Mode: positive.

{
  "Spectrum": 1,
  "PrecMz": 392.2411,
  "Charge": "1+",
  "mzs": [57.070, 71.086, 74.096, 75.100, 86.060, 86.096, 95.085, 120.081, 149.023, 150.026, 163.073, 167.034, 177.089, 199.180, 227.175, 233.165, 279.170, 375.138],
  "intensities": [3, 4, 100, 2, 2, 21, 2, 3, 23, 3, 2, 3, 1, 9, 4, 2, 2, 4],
  "assignment": ["", "", "C4H12N+", "", "", "C5H12N+", "", "", "C8H5O3+", "", "", "", "", "", "", "", "", ""]
}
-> Likely formula C22H33NO5 ([M+H]+, ion C22H34NO5+). A better scan would help confirm this. tR 3.7 min.

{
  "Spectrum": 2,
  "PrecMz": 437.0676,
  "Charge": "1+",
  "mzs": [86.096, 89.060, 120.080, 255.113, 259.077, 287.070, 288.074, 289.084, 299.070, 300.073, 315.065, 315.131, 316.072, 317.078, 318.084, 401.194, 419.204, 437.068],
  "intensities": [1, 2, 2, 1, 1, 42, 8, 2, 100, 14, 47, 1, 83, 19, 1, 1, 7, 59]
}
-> Formula candidates: C15H21N2O9S2+ (94% of fragment height). tR 3.7 min.

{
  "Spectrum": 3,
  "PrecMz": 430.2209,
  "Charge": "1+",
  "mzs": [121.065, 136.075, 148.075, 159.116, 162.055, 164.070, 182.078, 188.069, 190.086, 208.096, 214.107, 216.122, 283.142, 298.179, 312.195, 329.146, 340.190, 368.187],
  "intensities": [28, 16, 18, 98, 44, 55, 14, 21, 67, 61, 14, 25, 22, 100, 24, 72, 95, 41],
  "assignment": ["C8H9O+", "C8H10NO+", "C9H10NO+", "C12H15+", "C9H8NO2+", "C9H10NO2+", "", "", "C11H12NO2+", "C11H14NO3+", "C10H16NO4+", "C10H18NO4+", "C14H21NO5+•", "C19H24NO2+", "C20H26NO2+", "", "C21H26NO3+ (loss of C3H6O3)", ""]
}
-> Likely formula C24H31NO6 ([M+H]+, ion C24H32NO6+). tR 3.8 min.

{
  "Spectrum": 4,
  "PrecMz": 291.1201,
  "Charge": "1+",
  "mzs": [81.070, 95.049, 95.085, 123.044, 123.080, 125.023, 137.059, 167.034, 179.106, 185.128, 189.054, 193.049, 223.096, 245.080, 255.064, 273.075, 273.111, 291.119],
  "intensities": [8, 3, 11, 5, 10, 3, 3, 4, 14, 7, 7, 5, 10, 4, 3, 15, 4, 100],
  "assignment": ["C6H9+", "C6H7O+", "C7H11+", "C7H7O2+", "C8H11O+", "C6H5O3+", "C8H9O2+", "C8H7O4+", "C11H15O2+", "", "C11H9O3+", "C10H9O4+ (loss of C4H11NaO)", "C12H15O4+ (loss of C2H5NaO)", "", "", "", "", "precursor"]
}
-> Ion formula probably C14H20NaO5+. A better scan would help confirm this. tR 3.6 min.

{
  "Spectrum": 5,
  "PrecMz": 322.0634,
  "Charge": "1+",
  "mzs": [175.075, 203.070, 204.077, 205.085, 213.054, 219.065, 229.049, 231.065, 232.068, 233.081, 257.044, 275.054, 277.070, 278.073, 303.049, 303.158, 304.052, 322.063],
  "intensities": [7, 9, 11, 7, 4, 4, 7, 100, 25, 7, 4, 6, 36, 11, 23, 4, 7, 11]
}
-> Likely formula C15H12O8 ([M+H]+, ion C15H13O8+). The selected precursor is its M+1 isotope peak. tR 3.8 min.

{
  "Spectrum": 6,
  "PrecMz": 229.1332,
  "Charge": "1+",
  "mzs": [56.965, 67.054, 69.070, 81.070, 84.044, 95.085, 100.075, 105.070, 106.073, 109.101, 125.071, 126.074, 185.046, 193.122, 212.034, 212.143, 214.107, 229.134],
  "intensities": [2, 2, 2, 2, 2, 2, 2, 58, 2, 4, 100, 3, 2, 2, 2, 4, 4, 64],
  "assignment": ["", "", "", "", "", "", "", "C8H9+", "", "C8H13+", "C6H9N2O+", "", "", "", "", "", "", "precursor"]
}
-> Likely formula C14H16N2O ([M+H]+, ion C14H17N2O+). tR 3.8 min.

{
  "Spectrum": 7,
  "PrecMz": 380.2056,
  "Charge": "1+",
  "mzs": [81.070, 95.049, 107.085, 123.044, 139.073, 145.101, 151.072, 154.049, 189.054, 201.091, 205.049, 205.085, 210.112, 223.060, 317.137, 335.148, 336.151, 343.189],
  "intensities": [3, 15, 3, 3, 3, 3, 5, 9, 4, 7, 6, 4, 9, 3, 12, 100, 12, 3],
  "assignment": ["", "C6H7O+", "", "", "", "", "", "C7H8NO3+", "", "C13H13O2+", "C11H9O4+", "", "C11H16NO3+", "", "C18H21O5+ (loss of C2H9NO)", "C18H23O6+ (loss of C2H7N)", "", ""]
}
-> Likely formula C20H26O6 ([M+NH4]+, ion C20H30NO6+). tR 3.7 min.

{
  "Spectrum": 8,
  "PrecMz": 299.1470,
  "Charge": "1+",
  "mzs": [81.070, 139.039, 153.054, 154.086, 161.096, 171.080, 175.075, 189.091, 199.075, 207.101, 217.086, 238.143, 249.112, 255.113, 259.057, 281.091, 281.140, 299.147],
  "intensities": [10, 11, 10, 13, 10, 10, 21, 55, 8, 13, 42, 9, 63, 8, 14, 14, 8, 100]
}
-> Ion formula probably C13H24NaO6+. This ion alone may not settle the call. tR 3.8 min.

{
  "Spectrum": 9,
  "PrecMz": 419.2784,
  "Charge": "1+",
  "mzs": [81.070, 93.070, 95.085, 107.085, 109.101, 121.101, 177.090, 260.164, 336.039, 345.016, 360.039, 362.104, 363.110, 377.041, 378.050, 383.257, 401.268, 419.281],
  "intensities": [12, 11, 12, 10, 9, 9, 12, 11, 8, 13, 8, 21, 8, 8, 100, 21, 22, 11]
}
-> Composition C25H39O5+; not identified further. tR 3.6 min.

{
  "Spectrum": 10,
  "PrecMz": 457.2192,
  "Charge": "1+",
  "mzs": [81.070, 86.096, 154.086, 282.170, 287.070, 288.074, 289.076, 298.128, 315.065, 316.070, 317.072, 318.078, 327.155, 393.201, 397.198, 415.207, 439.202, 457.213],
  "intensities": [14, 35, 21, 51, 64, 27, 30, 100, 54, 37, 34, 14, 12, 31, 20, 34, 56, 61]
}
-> Neutral losses: C2H4O2 to 397.198. Small ions: 154.086 C8H12NO2+, 86.096 C5H12N+, 81.070 C6H9+. Often a marker: 86.096 (leucine or isoleucine immonium); isomers are possible. tR 3.7 min.

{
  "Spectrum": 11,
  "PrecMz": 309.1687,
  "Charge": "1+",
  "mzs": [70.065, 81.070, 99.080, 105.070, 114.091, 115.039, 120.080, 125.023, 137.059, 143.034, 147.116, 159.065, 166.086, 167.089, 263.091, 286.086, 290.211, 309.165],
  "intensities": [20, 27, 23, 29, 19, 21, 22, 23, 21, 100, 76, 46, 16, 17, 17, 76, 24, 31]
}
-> Neutral losses: C6H10O5 to 147.116. Small ions: 159.065 C7H11O4+, 147.116 C11H15+, 143.034 C6H7O4+, 125.023 C6H5O3+, 120.080 C8H10N+, 115.039 C5H7O3+, 114.091 C6H12NO+, 105.070 C8H9+, 99.080 C6H11O+, 81.070 C6H9+, 70.065 C4H8N+. Often a marker: 120.080 (phenylalanine immonium), 70.065 (proline immonium); isomers are possible. tR 3.8 min.

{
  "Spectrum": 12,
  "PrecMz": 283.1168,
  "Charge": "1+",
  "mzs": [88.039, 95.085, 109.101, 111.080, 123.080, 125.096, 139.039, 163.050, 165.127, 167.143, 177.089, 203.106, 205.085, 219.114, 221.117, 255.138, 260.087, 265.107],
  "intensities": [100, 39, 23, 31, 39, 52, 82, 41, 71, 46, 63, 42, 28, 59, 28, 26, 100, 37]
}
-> Neutral losses: H2O to 265.107. Small ions: 165.127 C11H17O+, 139.039 C7H7O3+, 125.096 C8H13O+, 123.080 C8H11O+, 111.080 C7H11O+, 109.101 C8H13+, 95.085 C7H11+, 88.039 C3H6NO2+. tR 3.7 min.

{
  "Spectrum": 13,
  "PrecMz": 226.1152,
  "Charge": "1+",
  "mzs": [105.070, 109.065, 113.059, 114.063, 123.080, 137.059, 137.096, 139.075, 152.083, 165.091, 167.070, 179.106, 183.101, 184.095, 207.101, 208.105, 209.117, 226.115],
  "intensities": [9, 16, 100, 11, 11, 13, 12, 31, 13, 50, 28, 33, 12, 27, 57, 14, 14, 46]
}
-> Likely formula C12H16O4 ([M+H]+, ion C12H17O4+). The selected precursor is its M+1 isotope peak. tR 3.7 min.

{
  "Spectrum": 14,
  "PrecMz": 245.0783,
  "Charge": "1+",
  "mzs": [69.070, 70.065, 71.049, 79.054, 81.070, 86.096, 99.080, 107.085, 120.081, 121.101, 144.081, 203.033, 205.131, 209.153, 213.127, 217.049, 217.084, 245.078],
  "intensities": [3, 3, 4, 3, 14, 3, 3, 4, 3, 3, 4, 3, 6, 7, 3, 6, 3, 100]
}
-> Neutral losses: CO to 217.084. Small ions: 121.101 C9H13+, 107.085 C8H11+, 99.080 C6H11O+, 86.096 C5H12N+, 81.070 C6H9+, 79.054 C6H7+, 71.049 C4H7O+, 70.065 C4H8N+, 69.070 C5H9+. Often a marker: 86.096 (leucine or isoleucine immonium), 70.065 (proline immonium); isomers are possible. tR 3.7 min.

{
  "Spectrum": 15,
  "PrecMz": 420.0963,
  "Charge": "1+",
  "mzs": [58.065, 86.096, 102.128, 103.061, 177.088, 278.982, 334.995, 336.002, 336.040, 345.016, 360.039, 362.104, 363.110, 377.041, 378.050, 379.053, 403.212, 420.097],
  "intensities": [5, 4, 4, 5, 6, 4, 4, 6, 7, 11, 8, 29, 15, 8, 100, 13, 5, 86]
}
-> Probably not a sample metabolite as such: iron adduct ion, FeC18H24N2O6+. tR 3.7 min.

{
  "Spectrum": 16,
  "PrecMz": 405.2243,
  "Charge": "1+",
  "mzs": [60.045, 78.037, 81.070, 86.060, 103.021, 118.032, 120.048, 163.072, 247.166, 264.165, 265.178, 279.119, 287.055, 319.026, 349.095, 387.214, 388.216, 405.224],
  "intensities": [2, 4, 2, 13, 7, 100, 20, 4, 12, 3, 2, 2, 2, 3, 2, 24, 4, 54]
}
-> Likely formula C21H34O6 ([M+Na]+, ion C21H34NaO6+). tR 3.6 min.

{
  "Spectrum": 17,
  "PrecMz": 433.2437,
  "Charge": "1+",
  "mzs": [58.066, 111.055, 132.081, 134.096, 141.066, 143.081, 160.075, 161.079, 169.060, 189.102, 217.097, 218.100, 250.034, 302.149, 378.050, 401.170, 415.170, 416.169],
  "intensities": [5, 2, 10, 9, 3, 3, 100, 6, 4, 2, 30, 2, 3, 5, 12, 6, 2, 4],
  "assignment": ["", "", "C9H10N+", "C9H12N+", "", "", "C10H10NO+", "", "", "", "C12H13N2O2+", "", "", "C16H20N3O3+", "", "", "", ""]
}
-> Ion formula probably C22H33N4O5+. tR 3.7 min.
Chance of each structure for C22H32N4O5 [M+H]+: CC(C)CC1NC(=O)C(C)N(C)C(=O)CNC(=O)C(C(O)c2ccccc2)N(C)C1=O, p=22%; other, p=78%

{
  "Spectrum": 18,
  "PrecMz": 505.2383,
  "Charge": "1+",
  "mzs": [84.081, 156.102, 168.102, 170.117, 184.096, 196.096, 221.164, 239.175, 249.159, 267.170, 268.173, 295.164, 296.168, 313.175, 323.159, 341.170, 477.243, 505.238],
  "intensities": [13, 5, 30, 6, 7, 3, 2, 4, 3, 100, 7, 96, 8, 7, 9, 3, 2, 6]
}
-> Formula candidates: C23H41N2O6S2+ (100% of fragment height). Top candidate: [M+H]+ of C23H40N2O6S2. If C23H41N2O6S2+: assigned ions: 295.164 C15H23N2O4+, 267.170 C14H23N2O3+, 184.096 C9H14NO3+, 170.117 C9H16NO2+, 168.102 C9H14NO2+, 156.102 C8H14NO2+, 84.081 C5H10N+. tR 3.7 min.

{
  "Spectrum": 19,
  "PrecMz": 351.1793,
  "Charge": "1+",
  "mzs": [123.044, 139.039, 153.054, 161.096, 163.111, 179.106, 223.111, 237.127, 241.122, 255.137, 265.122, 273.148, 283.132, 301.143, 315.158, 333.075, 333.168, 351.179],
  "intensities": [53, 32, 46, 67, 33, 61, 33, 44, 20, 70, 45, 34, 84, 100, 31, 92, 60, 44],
  "assignment": ["C7H7O2+", "C7H7O3+", "C8H9O3+", "C11H13O+", "C11H15O+", "C11H15O2+", "C16H15O+", "C17H17O+", "C16H17O2+", "C17H19O2+ (loss of C2H8O4)", "C18H17O2+ (loss of CH10O4)", "C17H21O3+ (loss of C2H6O3)", "C18H19O3+ (loss of CH8O3)", "C18H21O4+ (loss of CH6O2)", "C19H23O4+ (loss of 2 H2O)", "", "C19H25O5+ (loss of H2O)", "precursor"]
}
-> Likely formula C19H26O6 ([M+H]+, ion C19H27O6+). tR 3.8 min.
Chance of each structure for C19H26O6 [M+H]+: COC(=O)C(C)=CCCC(C)=CCC1(CC(=O)O)CC(=O)CCC1=O, p=7%; C=C(CCC(=O)O)C1CCC2(C)OC3=C(CC12)C(=O)C(OC)CC3O (in silico), p=3%; other, p=90%

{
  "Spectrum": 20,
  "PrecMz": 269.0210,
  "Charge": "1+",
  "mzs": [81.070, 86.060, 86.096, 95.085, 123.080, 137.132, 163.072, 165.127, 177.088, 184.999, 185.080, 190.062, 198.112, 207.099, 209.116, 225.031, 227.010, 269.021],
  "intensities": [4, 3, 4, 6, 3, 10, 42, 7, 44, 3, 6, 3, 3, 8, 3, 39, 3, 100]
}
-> Neutral losses: CO2 to 225.031. tR 3.8 min.

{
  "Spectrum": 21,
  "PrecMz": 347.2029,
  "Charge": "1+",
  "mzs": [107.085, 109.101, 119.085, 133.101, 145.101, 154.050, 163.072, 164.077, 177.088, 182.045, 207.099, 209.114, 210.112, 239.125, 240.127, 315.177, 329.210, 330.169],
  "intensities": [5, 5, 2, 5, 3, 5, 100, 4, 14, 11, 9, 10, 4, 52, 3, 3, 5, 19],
  "assignment": ["C8H11+", "C8H13+", "", "", "", "C7H8NO3+", "C6H7N6+", "", "C7H9N6+", "C8H8NO4+", "", "", "", "", "", "", "", ""]
}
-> [M+H]+ of C13H26N6O5; best candidate, uncertain: COCNc1nc(N(COC)COC)nc(N(COC)COC)n1. tR 3.8 min.
Chance of each structure for C13H26N6O5 [M+H]+: COCNc1nc(N(COC)COC)nc(N(COC)COC)n1, p=66%; other, p=34%

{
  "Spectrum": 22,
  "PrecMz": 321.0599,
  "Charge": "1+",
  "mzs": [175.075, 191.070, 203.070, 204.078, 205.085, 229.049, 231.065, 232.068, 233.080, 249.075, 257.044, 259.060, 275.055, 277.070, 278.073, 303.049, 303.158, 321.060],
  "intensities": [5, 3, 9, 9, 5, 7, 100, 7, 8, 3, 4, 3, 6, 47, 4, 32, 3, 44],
  "assignment": ["C11H11O2+", "", "C12H11O3+", "", "C12H13O3+", "C13H9O4+ (loss of C2H4O4)", "C13H11O4+ (loss of C2H2O4)", "", "C13H13O4+ (loss of C2O4)", "", "", "", "C14H11O6+ (loss of CH2O2)", "C14H13O6+ (loss of CO2)", "", "C15H11O7+ (loss of H2O)", "", "precursor"]
}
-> Tentatively alternarian acid, COc1cc(O)c(C(=O)O)c(-c2c(C)cc(C(=O)O)oc2=O)c1 or a related isomer (C15H12O8, [M+H]+). tR 3.8 min.
Chance of each structure for C15H12O8 [M+H]+: alternarian acid, COc1cc(O)c(C(=O)O)c(-c2c(C)cc(C(=O)O)oc2=O)c1, p=10%; Alternatain B, COc1cc(O)c(C(=O)O)c(-c2cc(=O)oc(C(=O)O)c2C)c1, p=5%; other, p=85%

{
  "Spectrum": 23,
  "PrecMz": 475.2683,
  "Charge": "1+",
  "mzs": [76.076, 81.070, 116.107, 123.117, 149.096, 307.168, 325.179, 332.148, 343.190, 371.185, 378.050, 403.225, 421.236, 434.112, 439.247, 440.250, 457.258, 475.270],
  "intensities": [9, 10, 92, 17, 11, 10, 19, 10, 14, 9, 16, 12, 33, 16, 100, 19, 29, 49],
  "assignment": ["", "C6H9+", "", "C9H15+", "C10H13O+", "", "C21H25O3+", "", "C21H27O4+", "C22H27O5+", "", "C27H31O3+ (loss of H8O4)", "C27H33O4+ (loss of 3 H2O)", "", "C27H35O5+ (loss of 2 H2O)", "", "C27H37O6+ (loss of H2O)", "precursor"]
}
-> Ion formula probably C27H39O7+. tR 3.7 min.

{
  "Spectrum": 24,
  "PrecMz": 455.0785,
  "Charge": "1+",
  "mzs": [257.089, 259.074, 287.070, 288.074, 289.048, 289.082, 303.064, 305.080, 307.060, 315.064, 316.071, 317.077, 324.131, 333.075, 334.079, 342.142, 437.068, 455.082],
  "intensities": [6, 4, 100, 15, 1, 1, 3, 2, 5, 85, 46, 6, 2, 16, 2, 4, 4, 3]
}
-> Unknown. tR 3.7 min.

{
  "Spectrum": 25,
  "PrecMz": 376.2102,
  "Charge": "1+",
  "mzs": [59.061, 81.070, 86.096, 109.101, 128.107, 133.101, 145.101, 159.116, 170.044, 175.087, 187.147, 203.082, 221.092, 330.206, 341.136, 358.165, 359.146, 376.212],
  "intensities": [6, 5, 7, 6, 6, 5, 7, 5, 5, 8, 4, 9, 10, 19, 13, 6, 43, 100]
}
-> Ion formula probably C21H30NO5+. A better scan would help confirm this. tR 3.7 min.

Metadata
MS platform: Q Exactive
Preparation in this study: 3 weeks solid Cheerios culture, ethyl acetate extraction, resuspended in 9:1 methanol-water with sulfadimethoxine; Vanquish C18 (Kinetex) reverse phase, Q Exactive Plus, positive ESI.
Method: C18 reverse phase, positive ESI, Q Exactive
Run type: pooled QC
Dataset: Chemical and Genetic Fungal Diversity
